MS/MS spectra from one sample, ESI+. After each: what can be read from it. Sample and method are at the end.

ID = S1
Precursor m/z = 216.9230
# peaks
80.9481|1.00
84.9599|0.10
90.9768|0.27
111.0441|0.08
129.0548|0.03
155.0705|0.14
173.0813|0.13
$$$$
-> Reads as salt cluster ion (C2H2O4ClNa4+). tR 1.0 min.

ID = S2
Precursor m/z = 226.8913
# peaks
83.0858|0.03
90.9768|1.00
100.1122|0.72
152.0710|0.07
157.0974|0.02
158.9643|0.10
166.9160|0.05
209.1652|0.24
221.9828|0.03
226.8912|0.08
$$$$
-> Likely inorganic or metal-containing ion. tR 1.0 min.

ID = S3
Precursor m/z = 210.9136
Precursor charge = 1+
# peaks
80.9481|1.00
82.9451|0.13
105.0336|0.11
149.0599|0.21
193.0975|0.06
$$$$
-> Likely inorganic or metal-containing ion. A better scan would help confirm this. tR 1.0 min.

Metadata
Source given for the study: environmental samples
MS platform: Q Exactive
Study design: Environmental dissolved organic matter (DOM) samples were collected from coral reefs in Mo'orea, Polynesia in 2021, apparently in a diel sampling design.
Setting: coral reef
Material: reef water dissolved organic matter
Title: Moorea2021 Diel PearlJam Recharge
Tags: Coral reefs, DOM
Accession: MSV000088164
